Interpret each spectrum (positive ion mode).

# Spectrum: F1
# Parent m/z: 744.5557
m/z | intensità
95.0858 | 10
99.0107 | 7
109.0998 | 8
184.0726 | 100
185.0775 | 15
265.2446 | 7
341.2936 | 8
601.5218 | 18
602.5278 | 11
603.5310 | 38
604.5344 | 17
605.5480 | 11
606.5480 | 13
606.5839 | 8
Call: Best ion formula, uncertain: C41H79NO8P+. Class: Glycerophospholipids. Confidence 0.79. Elutes at 13.5 min.
Fragment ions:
  95.0858 = C7H11+
  109.0998 = C8H13+
  184.0726 = C5H15NO4P+
  601.5218 = C39H69O4+
  602.5278 = C35H73NO4P+
  603.5310 = C39H71O4+
  605.5480 = C39H73O4+

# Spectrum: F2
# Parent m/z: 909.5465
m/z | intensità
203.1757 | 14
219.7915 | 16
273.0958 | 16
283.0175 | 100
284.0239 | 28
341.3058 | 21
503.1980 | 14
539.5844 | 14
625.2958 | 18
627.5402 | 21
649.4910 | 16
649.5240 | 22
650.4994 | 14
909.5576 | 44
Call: Likely formula C47H83O13P ([M+Na]+, ion C47H83NaO13P+). Class: Glycerophospholipids. Confidence 0.75. Elutes at 11.7 min.
Fragment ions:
  283.0175 = C6H13NaO9P+
  341.3058 = C21H41O3+
  503.1980 = C21H37NaO10P+
  627.5402 = C36H77NaO4P+

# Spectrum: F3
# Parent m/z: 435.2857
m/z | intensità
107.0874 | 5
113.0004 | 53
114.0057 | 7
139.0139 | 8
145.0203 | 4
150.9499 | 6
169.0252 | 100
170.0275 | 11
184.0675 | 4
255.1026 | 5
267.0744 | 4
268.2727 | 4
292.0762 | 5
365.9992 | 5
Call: Likely formula C22H43O6P ([M+H]+, ion C22H44O6P+). This scan alone may not settle the call. Confidence 0.91. Elutes at 10.3 min.
Fragment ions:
  113.0004 = CH6O4P+
  139.0139 = C3H8O4P+
  169.0252 = C4H10O5P+
Candidates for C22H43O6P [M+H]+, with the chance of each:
  CCCCCCCCC=CCCCCCCC=COCC(O)COP(=O)(O)OC (in silico) (0.13)
  something else (0.87)

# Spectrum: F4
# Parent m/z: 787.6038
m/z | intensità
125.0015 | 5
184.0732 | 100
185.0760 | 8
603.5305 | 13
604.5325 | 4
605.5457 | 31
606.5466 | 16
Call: Best ion formula, uncertain: C44H85NO8P+. Class: Glycerophospholipids. What was isolated is the M+1 isotope of that ion. Confidence 0.88. Elutes at 12.8 min.

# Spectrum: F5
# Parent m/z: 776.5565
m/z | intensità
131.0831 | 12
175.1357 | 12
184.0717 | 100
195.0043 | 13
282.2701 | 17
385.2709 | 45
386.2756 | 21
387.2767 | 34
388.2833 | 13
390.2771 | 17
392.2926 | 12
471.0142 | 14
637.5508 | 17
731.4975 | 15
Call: Best ion formula, uncertain: C45H79NO7P+. Confidence 0.58. Elutes at 13.4 min.
Fragment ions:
  184.0717 = C5H15NO4P+
  195.0043 = C5H8O6P+
  388.2833 = C24H38NO3+
  731.4975 = C43H72O7P+

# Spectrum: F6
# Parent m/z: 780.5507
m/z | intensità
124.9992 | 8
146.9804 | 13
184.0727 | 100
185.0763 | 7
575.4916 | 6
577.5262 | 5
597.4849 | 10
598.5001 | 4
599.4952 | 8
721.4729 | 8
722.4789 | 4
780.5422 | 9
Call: Best ion formula, uncertain: C42H80NNaO8P+. Confidence 0.62. Elutes at 13.2 min.
Fragment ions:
  146.9804 = C2H5NaO4P+
  721.4729 = C39H71NaO8P+
  780.5422 = precursor

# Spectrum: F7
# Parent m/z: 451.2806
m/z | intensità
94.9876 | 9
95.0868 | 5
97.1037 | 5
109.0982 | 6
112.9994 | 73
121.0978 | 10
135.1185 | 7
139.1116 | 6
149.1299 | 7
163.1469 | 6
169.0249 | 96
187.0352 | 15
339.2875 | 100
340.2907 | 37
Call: Tentatively CCCCCCCCC=CCCCCCCCC(=O)OCC(O)COP(=O)(O)OC or a related isomer (C22H43O7P, [M+H]+). Class: Glycerophospholipids. Confidence 0.51. Elutes at 9.7 min.
Fragment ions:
  112.9994 = CH6O4P+
  139.1116 = C9H15O+
  163.1469 = C12H19+
  169.0249 = C4H10O5P+
  187.0352 = C4H12O6P+
  339.2875 = C21H39O3+
Candidates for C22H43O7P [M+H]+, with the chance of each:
  CCCCCCCCC=CCCCCCCCC(=O)OCC(O)COP(=O)(O)OC (0.51)
  CCCCCCCCC=CCCCCCCCC(=O)OC(CO)COP(=O)(O)OC (0.08)
  something else (0.41)

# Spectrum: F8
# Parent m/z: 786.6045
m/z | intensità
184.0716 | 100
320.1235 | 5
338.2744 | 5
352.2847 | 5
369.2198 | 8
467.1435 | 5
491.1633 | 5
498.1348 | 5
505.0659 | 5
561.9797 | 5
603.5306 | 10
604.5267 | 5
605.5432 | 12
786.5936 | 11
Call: Best ion formula, uncertain: C44H85NO8P+. This scan alone may not settle the call. Confidence 0.79. Elutes at 11.1 min.
Fragment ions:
  184.0716 = C5H15NO4P+
  320.1235 = C13H23NO6P+
  352.2847 = C21H38NO3+
  603.5306 = C39H71O4+
  604.5267 = C38H70NO4+
  786.5936 = precursor

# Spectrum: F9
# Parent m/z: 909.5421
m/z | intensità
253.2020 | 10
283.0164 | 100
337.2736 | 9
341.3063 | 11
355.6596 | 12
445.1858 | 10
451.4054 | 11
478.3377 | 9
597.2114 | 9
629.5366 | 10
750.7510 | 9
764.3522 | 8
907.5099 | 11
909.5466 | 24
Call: Likely formula C47H83O13P ([M+Na]+, ion C47H83NaO13P+). Confidence 0.75. Elutes at 12.0 min.
Fragment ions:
  337.2736 = C21H37O3+
  341.3063 = C21H41O3+
  909.5466 = precursor

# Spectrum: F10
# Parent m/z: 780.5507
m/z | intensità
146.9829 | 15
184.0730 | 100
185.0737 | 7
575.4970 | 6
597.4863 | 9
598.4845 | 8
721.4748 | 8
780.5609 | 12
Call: Best ion formula, uncertain: C42H80NNaO8P+. Class: Glycerophospholipids. Confidence 0.62. Elutes at 13.2 min.
Fragment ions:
  146.9829 = C4H4O4P+
  721.4748 = C39H71NaO8P+

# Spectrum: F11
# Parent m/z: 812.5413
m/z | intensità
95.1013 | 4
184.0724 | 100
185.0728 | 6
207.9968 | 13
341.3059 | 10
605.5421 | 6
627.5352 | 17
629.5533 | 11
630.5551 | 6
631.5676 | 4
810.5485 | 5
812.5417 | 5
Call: Likely formula C44H78NO10P ([M+H]+, ion C44H79NO10P+). Confidence 0.98. Elutes at 12.4 min.
Fragment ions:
  184.0724 = C5H15NO4P+
  341.3059 = C21H41O3+
  627.5352 = C41H71O4+
  629.5533 = C41H73O4+
  631.5676 = C41H75O4+
  812.5417 = precursor

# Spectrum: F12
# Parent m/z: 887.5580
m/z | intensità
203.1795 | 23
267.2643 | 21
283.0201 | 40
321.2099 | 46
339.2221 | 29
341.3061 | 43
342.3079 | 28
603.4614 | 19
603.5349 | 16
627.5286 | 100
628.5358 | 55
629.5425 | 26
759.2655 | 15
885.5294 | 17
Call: A weak lead: PI 38:4, C47H83O13P, [M+H]+. Confidence 0.58. Elutes at 11.6 min.
Fragment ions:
  203.1795 = C15H23+
  283.0201 = C8H12O9P+
  341.3061 = C21H41O3+
  603.4614 = C37H63O6+
  603.5349 = C39H71O4+

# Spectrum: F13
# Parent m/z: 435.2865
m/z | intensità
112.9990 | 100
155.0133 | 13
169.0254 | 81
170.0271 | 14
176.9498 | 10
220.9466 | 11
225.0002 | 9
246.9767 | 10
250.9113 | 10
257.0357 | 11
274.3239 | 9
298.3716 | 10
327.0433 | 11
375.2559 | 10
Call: Best ion formula, uncertain: C22H44O6P+. Confidence 0.58. Elutes at 10.2 min.
Fragment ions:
  112.9990 = CH6O4P+
  169.0254 = C4H10O5P+
Candidates, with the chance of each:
  CCCCCCCCCCCCCCCCCC(=O)OCC(O)COP(=O)(O)OC as [M+H-H2O]+ (0.15)
  (4-octadecanoyloxy-3-oxobutyl)phosphonic acid, CCCCCCCCCCCCCCCCCC(=O)OCC(=O)CCP(=O)(O)O as [M+H]+ (0.04)
  something else (0.81)

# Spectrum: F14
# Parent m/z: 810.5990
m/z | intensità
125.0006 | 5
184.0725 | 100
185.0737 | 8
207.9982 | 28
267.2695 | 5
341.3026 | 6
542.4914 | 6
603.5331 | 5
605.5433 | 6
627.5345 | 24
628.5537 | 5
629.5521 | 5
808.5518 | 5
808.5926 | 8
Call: Probably PC 38:4, C46H84NO8P, as [M+H]+. Confidence 0.82. Elutes at 12.5 min.
Fragment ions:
  125.0006 = C2H6O4P+
  184.0725 = C5H15NO4P+
  207.9982 = C5H7NO6P+
  267.2695 = C18H35O+
  341.3026 = C21H41O3+
  542.4914 = C36H64NO2+
  603.5331 = C39H71O4+
  627.5345 = C41H71O4+
  629.5521 = C41H73O4+

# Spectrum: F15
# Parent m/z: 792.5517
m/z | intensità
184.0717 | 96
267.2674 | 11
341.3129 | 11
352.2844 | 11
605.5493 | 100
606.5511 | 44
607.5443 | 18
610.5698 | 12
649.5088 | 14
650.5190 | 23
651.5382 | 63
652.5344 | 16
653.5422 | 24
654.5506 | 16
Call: Best ion formula, uncertain: C45H79NO8P+. Class: Glycerophospholipids. Confidence 0.83. Elutes at 13.6 min.
Fragment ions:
  184.0717 = C5H15NO4P+
  267.2674 = C18H35O+
  352.2844 = C21H38NO3+
  605.5493 = C39H73O4+
  651.5382 = C43H71O4+

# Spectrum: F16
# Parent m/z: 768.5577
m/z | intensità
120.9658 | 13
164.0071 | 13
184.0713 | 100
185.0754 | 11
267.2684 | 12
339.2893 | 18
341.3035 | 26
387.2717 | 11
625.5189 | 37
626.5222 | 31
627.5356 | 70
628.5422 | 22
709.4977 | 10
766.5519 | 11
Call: Best ion formula, uncertain: C43H79NO8P+. Class: Glycerophospholipids. Confidence 0.59. Elutes at 13.4 min.
Fragment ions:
  184.0713 = C5H15NO4P+
  267.2684 = C18H35O+
  339.2893 = C21H39O3+
  341.3035 = C21H41O3+
  626.5222 = C37H73NO4P+
  627.5356 = C41H71O4+
  628.5422 = C37H75NO4P+

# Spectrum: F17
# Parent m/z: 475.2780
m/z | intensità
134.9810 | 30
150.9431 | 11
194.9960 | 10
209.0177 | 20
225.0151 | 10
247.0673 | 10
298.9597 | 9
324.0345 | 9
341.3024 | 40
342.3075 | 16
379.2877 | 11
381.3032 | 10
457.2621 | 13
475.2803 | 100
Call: Best ion formula, uncertain: C22H45NaO7P+. Elutes at 10.3 min.

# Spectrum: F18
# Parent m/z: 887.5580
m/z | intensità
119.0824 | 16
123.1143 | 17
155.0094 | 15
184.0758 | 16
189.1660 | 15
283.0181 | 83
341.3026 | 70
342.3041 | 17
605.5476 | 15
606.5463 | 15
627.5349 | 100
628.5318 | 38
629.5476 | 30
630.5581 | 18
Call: A weak lead: PI 38:4, C47H83O13P, [M+H]+. Confidence 0.58. Elutes at 12.7 min.
Fragment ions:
  155.0094 = C3H8O5P+
  341.3026 = C21H41O3+
  605.5476 = C39H73O4+
  627.5349 = C41H71O4+
  629.5476 = C41H73O4+

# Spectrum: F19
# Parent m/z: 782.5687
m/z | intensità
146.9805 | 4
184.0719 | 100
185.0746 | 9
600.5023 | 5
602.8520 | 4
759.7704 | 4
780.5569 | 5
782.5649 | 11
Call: Best ion formula, uncertain: C44H81NO8P+. Class: Glycerophospholipids. Confidence 0.69. Elutes at 12.4 min.
Fragment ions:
  184.0719 = C5H15NO4P+
  782.5649 = precursor

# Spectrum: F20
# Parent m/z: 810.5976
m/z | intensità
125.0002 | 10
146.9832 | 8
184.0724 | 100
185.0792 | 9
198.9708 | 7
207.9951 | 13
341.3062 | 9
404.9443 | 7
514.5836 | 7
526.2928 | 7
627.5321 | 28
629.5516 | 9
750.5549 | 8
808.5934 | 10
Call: Probably PC 38:4, C46H84NO8P, as [M+H]+. Confidence 0.82. Elutes at 12.2 min.
Fragment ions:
  125.0002 = C2H6O4P+
  146.9832 = C4H4O4P+
  184.0724 = C5H15NO4P+
  185.0792 = C9H13O4+
  526.2928 = C27H45NO7P+
  627.5321 = C41H71O4+
  629.5516 = C41H73O4+

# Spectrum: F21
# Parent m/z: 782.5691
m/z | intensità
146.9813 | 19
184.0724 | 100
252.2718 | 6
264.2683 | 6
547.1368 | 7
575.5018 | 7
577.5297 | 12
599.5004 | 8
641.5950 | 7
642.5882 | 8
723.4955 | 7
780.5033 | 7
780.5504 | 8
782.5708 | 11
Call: Probably PC 36:4, C44H80NO8P, as [M+H]+. Confidence 0.89. Elutes at 12.2 min.
Fragment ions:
  184.0724 = C5H15NO4P+
  264.2683 = C18H34N+
  575.5018 = C37H67O4+
  599.5004 = C39H67O4+
  723.4955 = C41H72O8P+
  782.5708 = precursor

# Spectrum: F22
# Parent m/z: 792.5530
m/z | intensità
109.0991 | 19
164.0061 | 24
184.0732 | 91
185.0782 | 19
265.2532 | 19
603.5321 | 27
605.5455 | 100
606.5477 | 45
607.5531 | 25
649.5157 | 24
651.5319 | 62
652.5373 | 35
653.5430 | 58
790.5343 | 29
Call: Best ion formula, uncertain: C45H79NO8P+. Confidence 0.75. Elutes at 13.6 min.
Fragment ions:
  184.0732 = C5H15NO4P+
  265.2532 = C18H33O+
  603.5321 = C39H71O4+
  651.5319 = C43H71O4+
  652.5373 = C39H75NO4P+

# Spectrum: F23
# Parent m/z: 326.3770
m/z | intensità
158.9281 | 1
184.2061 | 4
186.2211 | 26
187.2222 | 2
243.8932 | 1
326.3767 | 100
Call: Tentatively Didecyl-dimethylammonium, CCCCCCCCCC[N+](C)(C)CCCCCCCCCC or a related isomer (C22H48N, [M]+). Class: Organonitrogen compounds. Confidence 0.58. Elutes at 10.1 min.
Fragment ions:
  184.2061 = C12H26N+
  186.2211 = C12H28N+
  326.3767 = precursor
Candidates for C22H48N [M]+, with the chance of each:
  Didecyl-dimethylammonium, CCCCCCCCCC[N+](C)(C)CCCCCCCCCC (0.58)
  something else (0.42)

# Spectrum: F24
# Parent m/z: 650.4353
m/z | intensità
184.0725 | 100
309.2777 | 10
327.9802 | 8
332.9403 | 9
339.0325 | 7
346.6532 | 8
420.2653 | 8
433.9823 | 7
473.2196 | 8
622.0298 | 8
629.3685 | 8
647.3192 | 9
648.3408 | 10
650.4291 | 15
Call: Probably PC 25:1;O, C33H64NO9P, as [M+H]+. Confidence 0.75. Elutes at 10.0 min.
Fragment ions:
  184.0725 = C5H15NO4P+
  309.2777 = C20H37O2+

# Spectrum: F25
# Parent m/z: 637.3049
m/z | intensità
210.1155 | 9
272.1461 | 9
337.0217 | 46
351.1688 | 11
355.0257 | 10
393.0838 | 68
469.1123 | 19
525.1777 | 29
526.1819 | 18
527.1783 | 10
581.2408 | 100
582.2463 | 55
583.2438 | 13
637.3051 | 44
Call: Best ion formula, uncertain: C33H51O8P2+. Confidence 0.58. Elutes at 11.7 min.
Fragment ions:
  393.0838 = C15H23O8P2+
  469.1123 = C21H27O8P2+
  525.1777 = C25H35O8P2+
  581.2408 = C29H43O8P2+
  637.3051 = precursor
Candidates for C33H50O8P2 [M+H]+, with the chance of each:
  CC(C)(C)c1ccc(OP2(=O)OCC3(CO2)COP(=O)(Oc2ccc(C(C)(C)C)cc2C(C)(C)C)OC3)c(C(C)(C)C)c1 (0.46)
  something else (0.54)

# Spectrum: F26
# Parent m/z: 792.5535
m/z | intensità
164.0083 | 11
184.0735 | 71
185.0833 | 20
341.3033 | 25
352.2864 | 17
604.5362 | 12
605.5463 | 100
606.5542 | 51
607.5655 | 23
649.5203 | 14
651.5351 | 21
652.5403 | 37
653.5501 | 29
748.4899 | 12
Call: Best ion formula, uncertain: C45H79NO8P+. Class: Glycerophospholipids. Confidence 0.75. Elutes at 13.7 min.
Fragment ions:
  184.0735 = C5H15NO4P+
  341.3033 = C21H41O3+
  352.2864 = C21H38NO3+
  605.5463 = C39H73O4+
  607.5655 = C39H75O4+
  651.5351 = C43H71O4+
  652.5403 = C39H75NO4P+
  653.5501 = C43H73O4+
  748.4899 = C42H71NO8P+

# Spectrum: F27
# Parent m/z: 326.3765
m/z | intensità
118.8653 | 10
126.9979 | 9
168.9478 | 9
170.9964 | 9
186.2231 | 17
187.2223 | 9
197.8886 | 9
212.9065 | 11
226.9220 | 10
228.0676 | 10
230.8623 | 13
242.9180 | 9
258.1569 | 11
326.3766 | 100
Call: Best ion formula, uncertain: C22H48N+. Elutes at 10.6 min.

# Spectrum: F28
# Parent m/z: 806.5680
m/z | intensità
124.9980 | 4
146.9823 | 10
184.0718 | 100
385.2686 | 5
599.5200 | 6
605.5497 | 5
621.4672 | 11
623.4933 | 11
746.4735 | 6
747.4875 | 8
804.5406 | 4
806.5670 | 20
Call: Likely formula C46H80NO8P ([M+H]+, ion C46H81NO8P+). Confidence 0.91. Elutes at 13.3 min.
Fragment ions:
  184.0718 = C5H15NO4P+
  385.2686 = C18H42O6P+
  605.5497 = C39H73O4+
  747.4875 = C43H72O8P+
  806.5670 = precursor

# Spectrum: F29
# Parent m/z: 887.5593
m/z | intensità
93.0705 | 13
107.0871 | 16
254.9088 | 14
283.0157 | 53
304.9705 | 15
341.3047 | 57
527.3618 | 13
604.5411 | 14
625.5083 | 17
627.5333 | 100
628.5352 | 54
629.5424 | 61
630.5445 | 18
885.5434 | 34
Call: Likely formula C47H83O13P ([M+H]+, ion C47H84O13P+). Class: Glycerophospholipids. Confidence 0.75. Elutes at 12.2 min.
Fragment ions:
  93.0705 = C7H9+
  283.0157 = C15H8O4P+
  304.9705 = C9H6O10P+
  341.3047 = C21H41O3+
  627.5333 = C41H71O4+

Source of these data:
Sample origin: Homo sapiens
Mass spectrometer: maXis
Method: aqueous extract, maXis
Material: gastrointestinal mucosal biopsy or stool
Title: Human dataset
